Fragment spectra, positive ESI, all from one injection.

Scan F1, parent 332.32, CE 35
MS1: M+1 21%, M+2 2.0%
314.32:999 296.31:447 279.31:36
Best ion formula, uncertain: C19H42NO3+. The call may need more than this one scan. Retention time: 4118 s.

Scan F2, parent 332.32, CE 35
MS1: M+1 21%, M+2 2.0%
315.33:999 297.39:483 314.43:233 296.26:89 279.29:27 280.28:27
Best ion formula, uncertain: C19H42NO3+. The call may need more than this one scan. Retention time: 4118 s.

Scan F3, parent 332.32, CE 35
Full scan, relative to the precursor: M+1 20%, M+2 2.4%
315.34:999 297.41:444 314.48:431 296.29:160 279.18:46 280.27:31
Best ion formula, uncertain: C19H42NO3+. The call may need more than this one scan. Retention time: 4123 s.

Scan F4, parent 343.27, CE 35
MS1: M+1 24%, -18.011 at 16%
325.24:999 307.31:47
Best ion formula, uncertain: C20H39O2S+. The call may need more than this one scan. Retention time: 4123 s.

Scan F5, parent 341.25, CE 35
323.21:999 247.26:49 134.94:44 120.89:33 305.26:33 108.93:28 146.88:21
Best ion formula, uncertain: C23H33O2+. The call may need more than this one scan. Retention time: 4123 s.

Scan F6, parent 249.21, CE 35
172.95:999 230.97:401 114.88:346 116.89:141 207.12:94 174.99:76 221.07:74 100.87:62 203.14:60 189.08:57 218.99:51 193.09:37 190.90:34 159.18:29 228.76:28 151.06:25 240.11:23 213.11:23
Best ion formula, uncertain: C13H29O4+. The call may need more than this one scan. Retention time: 4126 s.

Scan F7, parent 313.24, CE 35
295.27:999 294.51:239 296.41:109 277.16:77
Best ion formula, uncertain: C18H33O4+. The call may need more than this one scan. Retention time: 4127 s.

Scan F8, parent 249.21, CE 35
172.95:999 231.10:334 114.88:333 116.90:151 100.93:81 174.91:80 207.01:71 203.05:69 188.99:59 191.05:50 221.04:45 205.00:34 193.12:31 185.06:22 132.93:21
Best ion formula, uncertain: C13H29O4+. The call may need more than this one scan. Retention time: 4131 s.

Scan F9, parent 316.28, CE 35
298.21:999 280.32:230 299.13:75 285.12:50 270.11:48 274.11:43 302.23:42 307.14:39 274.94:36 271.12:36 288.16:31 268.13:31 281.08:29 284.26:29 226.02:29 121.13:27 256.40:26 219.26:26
Best ion formula, uncertain: C18H38NO3+. The call may need more than this one scan. Retention time: 4138 s.

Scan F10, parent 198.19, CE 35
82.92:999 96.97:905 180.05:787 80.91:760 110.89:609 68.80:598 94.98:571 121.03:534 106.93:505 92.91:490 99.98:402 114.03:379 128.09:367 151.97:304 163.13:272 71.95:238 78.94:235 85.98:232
Best ion formula, uncertain: C12H24NO+. The call may need more than this one scan. Retention time: 4138 s.

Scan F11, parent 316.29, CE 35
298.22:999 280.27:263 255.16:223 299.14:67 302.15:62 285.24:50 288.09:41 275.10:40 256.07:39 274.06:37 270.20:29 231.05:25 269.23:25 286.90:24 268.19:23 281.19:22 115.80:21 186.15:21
Best ion formula, uncertain: C18H38NO3+. The call may need more than this one scan. Retention time: 4142 s.

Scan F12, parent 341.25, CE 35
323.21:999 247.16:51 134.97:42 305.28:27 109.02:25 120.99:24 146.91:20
Best ion formula, uncertain: C23H33O2+. The call may need more than this one scan. Retention time: 4149 s.

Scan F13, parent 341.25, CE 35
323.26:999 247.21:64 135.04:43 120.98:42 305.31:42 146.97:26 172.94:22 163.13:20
Best ion formula, uncertain: C23H33O2+. The call may need more than this one scan. Retention time: 4153 s.

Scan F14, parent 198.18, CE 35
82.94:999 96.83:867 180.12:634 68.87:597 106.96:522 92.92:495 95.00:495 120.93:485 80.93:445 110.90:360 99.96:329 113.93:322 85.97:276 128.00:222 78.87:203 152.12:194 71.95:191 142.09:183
Best ion formula, uncertain: C12H24NO+. The call may need more than this one scan. Retention time: 4157 s.

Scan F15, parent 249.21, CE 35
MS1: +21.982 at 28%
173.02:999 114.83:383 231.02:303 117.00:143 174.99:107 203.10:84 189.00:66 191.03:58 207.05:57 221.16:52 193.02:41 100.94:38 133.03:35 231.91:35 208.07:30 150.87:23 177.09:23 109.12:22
Best ion formula, uncertain: C13H29O4+. The call may need more than this one scan. Retention time: 4157 s.

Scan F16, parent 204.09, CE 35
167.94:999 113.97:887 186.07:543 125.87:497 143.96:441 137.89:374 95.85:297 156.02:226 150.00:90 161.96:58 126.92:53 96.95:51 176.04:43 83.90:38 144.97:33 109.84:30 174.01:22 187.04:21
Best ion formula, uncertain: C8H14NO5+. The call may need more than this one scan. Retention time: 4160 s.

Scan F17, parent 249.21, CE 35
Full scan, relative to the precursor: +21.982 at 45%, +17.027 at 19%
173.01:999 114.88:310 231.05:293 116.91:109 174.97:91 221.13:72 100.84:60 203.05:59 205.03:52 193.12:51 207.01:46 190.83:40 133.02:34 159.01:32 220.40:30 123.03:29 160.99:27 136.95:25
Best ion formula, uncertain: C13H29O4+. The call may need more than this one scan. Retention time: 4163 s.

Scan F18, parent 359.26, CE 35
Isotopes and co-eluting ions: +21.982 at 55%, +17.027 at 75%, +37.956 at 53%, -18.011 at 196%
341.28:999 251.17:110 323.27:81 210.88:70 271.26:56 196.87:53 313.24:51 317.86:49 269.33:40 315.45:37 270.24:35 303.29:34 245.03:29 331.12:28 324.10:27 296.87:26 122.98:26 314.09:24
Best ion formula, uncertain: C23H35O3+. The call may need more than this one scan. Retention time: 4164 s.

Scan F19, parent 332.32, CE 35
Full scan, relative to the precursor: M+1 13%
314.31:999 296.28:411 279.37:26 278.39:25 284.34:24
Best ion formula, uncertain: C19H42NO3+. The call may need more than this one scan. Retention time: 4169 s.

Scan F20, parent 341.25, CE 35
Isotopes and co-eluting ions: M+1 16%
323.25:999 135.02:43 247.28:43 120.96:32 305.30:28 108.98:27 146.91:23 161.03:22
Best ion formula, uncertain: C23H33O2+. The call may need more than this one scan. Retention time: 4174 s.

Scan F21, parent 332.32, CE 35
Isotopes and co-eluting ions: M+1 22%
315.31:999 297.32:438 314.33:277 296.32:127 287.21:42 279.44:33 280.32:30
Best ion formula, uncertain: C19H42NO3+. The call may need more than this one scan. (p = 0.84). Retention time: 4174 s.

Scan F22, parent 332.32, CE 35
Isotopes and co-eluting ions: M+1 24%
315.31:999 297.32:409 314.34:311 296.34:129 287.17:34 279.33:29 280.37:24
Best ion formula, uncertain: C19H42NO3+. The call may need more than this one scan. Retention time: 4179 s.

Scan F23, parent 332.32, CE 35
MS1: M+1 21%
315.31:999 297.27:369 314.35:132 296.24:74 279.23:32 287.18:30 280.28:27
Best ion formula, uncertain: C19H42NO3+. The call may need more than this one scan. (p = 0.78). Retention time: 4182 s.

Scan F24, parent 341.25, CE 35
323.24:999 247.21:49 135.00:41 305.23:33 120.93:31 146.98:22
Best ion formula, uncertain: C23H33O2+. The call may need more than this one scan. (p = 0.77). Retention time: 4183 s.

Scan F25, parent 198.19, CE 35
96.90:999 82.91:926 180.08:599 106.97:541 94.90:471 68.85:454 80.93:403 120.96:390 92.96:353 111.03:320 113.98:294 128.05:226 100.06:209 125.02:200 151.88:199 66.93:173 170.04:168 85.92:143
Best ion formula, uncertain: C12H24NO+. The call may need more than this one scan. Retention time: 4187 s.

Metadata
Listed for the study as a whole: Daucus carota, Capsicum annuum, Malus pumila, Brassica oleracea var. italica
Instrument: LTQ-FT (Thermo Fisher Scientific)
Run details: isolate: KDRI2022_SE62_KP010; organism: Citrus unshiu; tissue: peeled fruit
Data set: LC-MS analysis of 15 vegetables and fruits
